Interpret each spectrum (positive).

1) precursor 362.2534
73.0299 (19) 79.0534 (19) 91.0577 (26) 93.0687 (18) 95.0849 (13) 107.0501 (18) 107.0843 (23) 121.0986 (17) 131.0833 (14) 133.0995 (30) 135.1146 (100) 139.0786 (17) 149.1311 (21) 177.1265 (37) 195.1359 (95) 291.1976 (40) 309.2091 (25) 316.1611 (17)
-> By mass alone: 107.0501 C7H7O+. No confident formula. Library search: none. Retention time: 955 s.

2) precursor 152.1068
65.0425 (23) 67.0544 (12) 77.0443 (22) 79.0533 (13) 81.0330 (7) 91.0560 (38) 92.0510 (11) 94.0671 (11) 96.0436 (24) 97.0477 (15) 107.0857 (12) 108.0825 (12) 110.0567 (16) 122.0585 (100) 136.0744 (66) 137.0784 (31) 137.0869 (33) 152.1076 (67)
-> Ion formula probably C9H14NO+. This spectrum alone may not be enough to confirm it. Much of the strong signal is not assigned to this ion. Retention time: 965 s.

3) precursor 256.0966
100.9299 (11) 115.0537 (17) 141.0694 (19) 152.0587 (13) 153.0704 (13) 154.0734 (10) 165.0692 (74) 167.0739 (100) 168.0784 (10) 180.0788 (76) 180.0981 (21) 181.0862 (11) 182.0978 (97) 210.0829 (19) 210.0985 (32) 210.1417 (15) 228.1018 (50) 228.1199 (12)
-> [M+H]+ of C15H13NO3; best candidate, uncertain: O=Cc1ccc2n1C(Cc1ccccc1)C(=O)OC2. (p = 0.56). Retention time: 960 s.
Chance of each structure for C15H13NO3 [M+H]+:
- O=Cc1ccc2n1C(Cc1ccccc1)C(=O)OC2, p=56%
- O=C(O)Cc1cc2c([nH]1)C(=O)c1ccccc1CC2, p=4%
- not listed, p=40%
Peak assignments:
- 228.1018 = C14H14NO2+ (loss of CO)
- 182.0978 = C13H12N+ (loss of C2H2O3)
- 165.0692 = C13H9+ (loss of C2H5NO3)
- 153.0704 = C12H9+ (loss of C3H5NO3)
- 141.0694 = C11H9+ (loss of C4H5NO3)
- 115.0537 = C9H7+ (loss of C6H7NO3)

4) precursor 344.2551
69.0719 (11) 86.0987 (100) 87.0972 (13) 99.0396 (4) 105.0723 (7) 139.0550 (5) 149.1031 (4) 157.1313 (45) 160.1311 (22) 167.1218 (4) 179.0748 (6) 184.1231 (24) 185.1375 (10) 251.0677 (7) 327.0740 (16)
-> The ion is C20H35NNaO2+. This ion alone may not settle the call. Much of the strong signal is not assigned to this ion. Retention time: 967 s.

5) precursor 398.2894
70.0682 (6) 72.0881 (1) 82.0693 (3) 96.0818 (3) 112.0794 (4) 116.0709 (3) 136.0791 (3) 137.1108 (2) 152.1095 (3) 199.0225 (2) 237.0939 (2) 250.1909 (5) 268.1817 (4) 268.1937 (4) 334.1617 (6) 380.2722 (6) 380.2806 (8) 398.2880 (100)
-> Neutral losses: H2O to 380.2806. By mass alone: 116.0709 C5H10NO2+, 96.0818 C6H10N+. No confident formula. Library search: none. Retention time: 963 s.

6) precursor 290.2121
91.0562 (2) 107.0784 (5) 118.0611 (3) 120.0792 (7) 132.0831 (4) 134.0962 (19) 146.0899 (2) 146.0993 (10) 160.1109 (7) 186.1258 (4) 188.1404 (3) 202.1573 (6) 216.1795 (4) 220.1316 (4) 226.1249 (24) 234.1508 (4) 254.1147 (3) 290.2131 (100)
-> Neutral losses: C4H8 to 234.1508. By mass alone: 134.0962 C9H12N+. No confident formula. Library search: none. Retention time: 956 s.

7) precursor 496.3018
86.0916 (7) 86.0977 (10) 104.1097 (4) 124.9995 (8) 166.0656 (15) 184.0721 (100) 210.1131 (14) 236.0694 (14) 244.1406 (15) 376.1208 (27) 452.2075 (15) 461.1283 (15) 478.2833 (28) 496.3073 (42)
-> C23H47NO8P+; most likely C23H46NO8P as [M+H]+. No structure assigned. Class: Glycerophospholipids. (p = 0.71). Retention time: 963 s.
Peak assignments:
- 496.3073 = C23H47NO8P+ precursor
- 210.1131 = C11H16NO3+
- 184.0721 = C5H15NO4P+
- 166.0656 = C12H8N+
- 124.9995 = C2H6O4P+
- 86.0977 = C5H12N+

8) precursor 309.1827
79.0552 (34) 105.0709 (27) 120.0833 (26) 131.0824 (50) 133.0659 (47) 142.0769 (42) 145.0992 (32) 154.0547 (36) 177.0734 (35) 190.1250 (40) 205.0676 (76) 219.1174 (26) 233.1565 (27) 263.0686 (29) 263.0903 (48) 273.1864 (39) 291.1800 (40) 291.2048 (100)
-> By mass alone: 105.0709 C8H9+, 79.0552 C6H7+. No confident formula. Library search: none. Retention time: 961 s.

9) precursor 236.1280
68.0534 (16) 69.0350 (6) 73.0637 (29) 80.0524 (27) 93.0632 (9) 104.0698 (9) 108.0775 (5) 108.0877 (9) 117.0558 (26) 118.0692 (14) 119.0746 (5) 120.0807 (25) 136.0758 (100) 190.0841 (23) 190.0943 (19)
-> Ranked ion formulas (unconfirmed): C13H18NO3+, score 0.72. If right, neutral C13H17NO3, [M+H]+. If C13H18NO3+: fragments: 136.0758 C8H10NO+, 120.0807 C8H10N+, 117.0558 C5H9O3+, 104.0698 C4H10NO2+, 73.0637 C4H9O+. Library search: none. Retention time: 959 s.

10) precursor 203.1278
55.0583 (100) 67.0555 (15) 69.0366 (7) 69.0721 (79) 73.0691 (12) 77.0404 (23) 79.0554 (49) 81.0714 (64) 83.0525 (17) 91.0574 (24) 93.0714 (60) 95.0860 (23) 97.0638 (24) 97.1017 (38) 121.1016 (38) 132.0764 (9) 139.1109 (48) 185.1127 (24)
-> By mass alone: 97.1017 C7H13+, 95.0860 C7H11+, 67.0555 C5H7+. No confident formula. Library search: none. Retention time: 958 s.

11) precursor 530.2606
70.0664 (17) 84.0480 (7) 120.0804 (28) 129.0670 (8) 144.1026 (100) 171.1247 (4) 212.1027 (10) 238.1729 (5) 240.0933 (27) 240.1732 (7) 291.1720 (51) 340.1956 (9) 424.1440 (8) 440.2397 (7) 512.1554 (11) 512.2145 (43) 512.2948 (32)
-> By mass alone: 120.0804 C8H10N+, 70.0664 C4H8N+. Often a marker: 120.0804 (phenylalanine immonium), 70.0664 (proline immonium); isomers are possible. No confident formula. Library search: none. Retention time: 953 s.

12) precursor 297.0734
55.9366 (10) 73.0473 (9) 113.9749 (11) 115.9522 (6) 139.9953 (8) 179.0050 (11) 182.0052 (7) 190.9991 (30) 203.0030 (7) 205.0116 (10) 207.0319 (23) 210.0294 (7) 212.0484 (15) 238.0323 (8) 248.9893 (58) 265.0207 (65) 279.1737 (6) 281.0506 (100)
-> Likely siloxane background ion. (p = 0.95). Retention time: 956 s.

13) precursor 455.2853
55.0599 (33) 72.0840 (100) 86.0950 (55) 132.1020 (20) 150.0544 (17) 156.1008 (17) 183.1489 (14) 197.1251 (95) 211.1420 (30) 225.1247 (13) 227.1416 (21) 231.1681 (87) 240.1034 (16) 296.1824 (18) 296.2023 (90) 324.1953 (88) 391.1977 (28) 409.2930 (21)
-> C22H39N4O6+; most likely C22H38N4O6 as [M+H]+. No structure assigned. (p = 0.83). Retention time: 964 s.
Peak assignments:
- 324.1953 = C21H26NO2+ (loss of CH13N3O4)
- 296.2023 = C20H26NO+ (loss of C2H13N3O5)
- 296.1824 = C11H26N3O6+ (loss of C11H13N)
- 240.1034 = C15H14NO2+
- 225.1247 = C11H17N2O3+
- 197.1251 = C5H17N4O4+
- 183.1489 = C10H19N2O+
- 150.0544 = C8H8NO2+
- 132.1020 = C6H14NO2+

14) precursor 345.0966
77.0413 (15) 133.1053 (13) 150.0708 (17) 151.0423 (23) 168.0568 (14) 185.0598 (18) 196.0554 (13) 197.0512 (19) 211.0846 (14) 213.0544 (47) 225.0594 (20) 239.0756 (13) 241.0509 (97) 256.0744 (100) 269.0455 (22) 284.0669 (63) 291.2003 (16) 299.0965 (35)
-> C18H17O7+; most likely C18H16O7 as [M+H]+. No structure assigned. (p = 0.76). Retention time: 964 s.
Peak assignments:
- 269.0455 = C15H9O5+ (loss of C3H8O2)
- 241.0509 = C14H9O4+ (loss of C4H8O3)
- 213.0544 = C13H9O3+ (loss of C5H8O4)
- 185.0598 = C12H9O2+ (loss of C6H8O5)

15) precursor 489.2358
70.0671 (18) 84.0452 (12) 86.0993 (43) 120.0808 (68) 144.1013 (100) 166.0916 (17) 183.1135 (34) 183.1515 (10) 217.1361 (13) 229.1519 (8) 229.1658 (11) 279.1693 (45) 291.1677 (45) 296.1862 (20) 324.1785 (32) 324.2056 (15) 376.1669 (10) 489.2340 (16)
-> By mass alone: 120.0808 C8H10N+, 84.0452 C4H6NO+. Often a marker: 120.0808 (phenylalanine immonium); isomers are possible. No confident formula. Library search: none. Retention time: 967 s.

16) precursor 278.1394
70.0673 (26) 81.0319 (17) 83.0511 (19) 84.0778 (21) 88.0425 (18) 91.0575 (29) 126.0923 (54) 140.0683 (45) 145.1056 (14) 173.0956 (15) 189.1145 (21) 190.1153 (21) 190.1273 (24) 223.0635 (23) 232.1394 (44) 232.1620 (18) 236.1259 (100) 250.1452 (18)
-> Neutral losses: CO to 250.1452. By mass alone: 126.0923 C7H12NO+. No confident formula. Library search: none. Retention time: 958 s.

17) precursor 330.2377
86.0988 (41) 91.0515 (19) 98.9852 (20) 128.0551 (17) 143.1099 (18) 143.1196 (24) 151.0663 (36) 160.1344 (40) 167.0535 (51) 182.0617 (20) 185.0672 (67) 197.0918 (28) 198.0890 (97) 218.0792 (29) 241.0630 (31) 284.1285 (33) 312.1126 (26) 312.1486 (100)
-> Ion formula probably C16H32N3O4+. Much of the strong signal is not assigned to this ion. Retention time: 956 s.

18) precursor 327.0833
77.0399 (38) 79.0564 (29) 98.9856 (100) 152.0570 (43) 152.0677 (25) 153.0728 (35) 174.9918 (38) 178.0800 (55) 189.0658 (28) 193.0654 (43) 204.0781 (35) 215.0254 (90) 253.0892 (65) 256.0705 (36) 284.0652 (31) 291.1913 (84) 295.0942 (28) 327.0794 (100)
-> Ion formula probably C18H15O6+. This ion alone may not settle the call. Much of the strong signal is not assigned to this ion. Retention time: 965 s.

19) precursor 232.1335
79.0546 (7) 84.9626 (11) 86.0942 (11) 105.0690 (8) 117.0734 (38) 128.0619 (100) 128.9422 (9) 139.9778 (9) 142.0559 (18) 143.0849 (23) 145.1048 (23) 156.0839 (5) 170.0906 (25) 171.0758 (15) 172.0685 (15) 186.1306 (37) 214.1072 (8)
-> The ion is C14H18NO2+. Retention time: 966 s.

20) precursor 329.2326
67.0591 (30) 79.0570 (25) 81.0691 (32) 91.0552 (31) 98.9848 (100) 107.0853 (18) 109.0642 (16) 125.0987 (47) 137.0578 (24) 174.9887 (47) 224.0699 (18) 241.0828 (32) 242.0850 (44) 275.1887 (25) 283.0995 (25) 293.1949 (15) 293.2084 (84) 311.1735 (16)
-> Ion formula probably C18H33O5+. Much of the strong signal is not assigned to this ion. Retention time: 957 s.

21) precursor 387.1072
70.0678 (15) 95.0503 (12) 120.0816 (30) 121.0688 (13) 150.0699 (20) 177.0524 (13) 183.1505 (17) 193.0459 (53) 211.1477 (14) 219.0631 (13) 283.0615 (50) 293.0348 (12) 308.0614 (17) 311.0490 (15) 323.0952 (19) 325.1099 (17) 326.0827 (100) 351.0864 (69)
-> Neutral losses: 2 H2O to 351.0864. By mass alone: 120.0816 C8H10N+, 95.0503 C6H7O+. Often a marker: 120.0816 (phenylalanine immonium); isomers are possible. No confident formula. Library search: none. Retention time: 955 s.

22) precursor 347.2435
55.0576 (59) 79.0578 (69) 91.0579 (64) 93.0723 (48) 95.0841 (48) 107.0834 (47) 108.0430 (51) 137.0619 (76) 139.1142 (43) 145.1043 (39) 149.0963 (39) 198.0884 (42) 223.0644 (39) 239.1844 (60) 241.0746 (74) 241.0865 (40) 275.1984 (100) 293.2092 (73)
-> No confident formula. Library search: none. Retention time: 956 s.

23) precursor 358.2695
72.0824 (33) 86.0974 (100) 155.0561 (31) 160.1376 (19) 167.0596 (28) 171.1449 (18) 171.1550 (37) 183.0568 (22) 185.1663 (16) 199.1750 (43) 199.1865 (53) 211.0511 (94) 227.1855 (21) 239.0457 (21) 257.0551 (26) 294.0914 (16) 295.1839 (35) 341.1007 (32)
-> Ion formula probably C18H36N3O4+. Much of the strong signal is not assigned to this ion. Retention time: 965 s.

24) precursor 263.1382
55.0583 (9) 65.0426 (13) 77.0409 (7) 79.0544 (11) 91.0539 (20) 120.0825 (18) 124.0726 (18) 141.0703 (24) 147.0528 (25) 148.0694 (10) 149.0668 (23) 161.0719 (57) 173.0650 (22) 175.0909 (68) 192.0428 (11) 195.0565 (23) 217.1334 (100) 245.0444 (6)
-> C14H19N2O3+; most likely C14H18N2O3 as [M+H]+. No structure assigned. Retention time: 963 s.

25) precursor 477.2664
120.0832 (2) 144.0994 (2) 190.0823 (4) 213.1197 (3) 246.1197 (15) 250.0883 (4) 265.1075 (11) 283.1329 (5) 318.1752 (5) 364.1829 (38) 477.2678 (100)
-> C22H38N4NaO6+; most likely C22H38N4O6 as [M+Na]+. No structure assigned. This ion alone may not settle the call. (p = 0.81). Retention time: 963 s.
Peak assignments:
- 477.2678 = C22H38N4NaO6+ precursor
- 364.1829 = C16H27N3NaO5+ (loss of C6H11NO)
- 265.1075 = C14H17O5+
- 246.1197 = C11H17N3NaO2+
- 190.0823 = C6H12N3O4+

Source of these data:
Source given for the study: vinegar
Acquired on: Agilent 5977B,  TripleTOF5600
Material: commercial vinegar
Data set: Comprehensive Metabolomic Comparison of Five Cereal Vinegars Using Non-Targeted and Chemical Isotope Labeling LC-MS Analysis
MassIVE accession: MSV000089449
